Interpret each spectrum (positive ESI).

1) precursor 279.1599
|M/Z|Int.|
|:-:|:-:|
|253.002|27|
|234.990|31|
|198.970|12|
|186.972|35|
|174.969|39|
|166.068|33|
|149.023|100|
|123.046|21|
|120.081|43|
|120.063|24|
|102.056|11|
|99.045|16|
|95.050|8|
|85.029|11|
Low-mass fragments fit 120.081 C8H10N+, 102.056 C4H8NO2+. Often a marker: 120.081 (phenylalanine immonium); isomers are possible. Formula: undetermined. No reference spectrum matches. Observed at 31 s.

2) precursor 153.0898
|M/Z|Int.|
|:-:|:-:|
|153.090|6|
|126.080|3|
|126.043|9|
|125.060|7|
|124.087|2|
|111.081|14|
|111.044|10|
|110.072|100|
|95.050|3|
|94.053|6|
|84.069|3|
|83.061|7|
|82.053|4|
C9H13O2+; most likely C9H12O2 as [M+H]+. No structure assigned. Observed at 9 s.

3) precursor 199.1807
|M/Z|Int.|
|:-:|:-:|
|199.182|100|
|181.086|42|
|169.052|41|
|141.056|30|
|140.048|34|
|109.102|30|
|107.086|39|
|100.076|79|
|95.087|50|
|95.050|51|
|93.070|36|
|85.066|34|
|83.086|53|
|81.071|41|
Composition C11H23N2O+; not identified further. This ion alone may not settle the call. Observed at 5 s.

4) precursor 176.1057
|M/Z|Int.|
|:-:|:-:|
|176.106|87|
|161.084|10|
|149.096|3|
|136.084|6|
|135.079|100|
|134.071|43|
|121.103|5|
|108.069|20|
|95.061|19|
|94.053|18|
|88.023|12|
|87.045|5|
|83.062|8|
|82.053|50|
Low-mass fragments fit 134.071 C7H8N3+. Formula: undetermined. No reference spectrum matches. Observed at 9 s.

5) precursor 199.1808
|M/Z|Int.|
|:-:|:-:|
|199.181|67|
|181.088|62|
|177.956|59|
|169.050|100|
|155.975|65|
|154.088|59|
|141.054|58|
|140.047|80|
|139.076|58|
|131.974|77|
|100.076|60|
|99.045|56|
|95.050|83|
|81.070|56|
Best ion formula, uncertain: C11H23N2O+. This ion alone may not settle the call. Some main peaks are unassigned, so the spectrum may be mixed. Observed at 31 s.

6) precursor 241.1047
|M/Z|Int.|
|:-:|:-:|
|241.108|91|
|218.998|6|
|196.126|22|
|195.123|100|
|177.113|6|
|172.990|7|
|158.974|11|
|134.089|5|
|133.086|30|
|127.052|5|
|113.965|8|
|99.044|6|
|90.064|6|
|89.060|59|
Low-mass fragments fit 133.086 C6H13O3+, 99.044 C5H7O2+, 89.060 C4H9O2+. Often a marker: 133.086 (polyethylene glycol unit), 89.060 (polyethylene glycol unit); isomers are possible. Formula: undetermined. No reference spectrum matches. Observed at 31 s.

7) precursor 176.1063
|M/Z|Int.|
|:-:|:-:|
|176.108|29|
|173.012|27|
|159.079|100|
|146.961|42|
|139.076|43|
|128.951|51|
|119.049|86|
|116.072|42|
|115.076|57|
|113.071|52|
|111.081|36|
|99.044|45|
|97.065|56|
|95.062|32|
Best ion formula, uncertain: C11H14NO+. This scan alone may not settle the call. Some main peaks are unassigned, so the spectrum may be mixed. Observed at 32 s.

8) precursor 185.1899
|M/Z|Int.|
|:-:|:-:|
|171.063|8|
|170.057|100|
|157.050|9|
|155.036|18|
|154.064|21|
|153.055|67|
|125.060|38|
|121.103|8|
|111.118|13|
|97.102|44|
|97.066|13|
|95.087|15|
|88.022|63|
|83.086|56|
C12H25O+; most likely C12H24O as [M+H]+. No structure assigned. Some main peaks are unassigned, so the spectrum may be mixed. Observed at 18 s.

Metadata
Listed for the study as a whole: Homo sapiens, environmental samples
Acquired on: Orbitrap (Q-Exactive)
Preparation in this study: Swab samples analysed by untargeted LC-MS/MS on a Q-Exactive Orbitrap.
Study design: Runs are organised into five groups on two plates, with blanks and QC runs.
This injection: material: swab
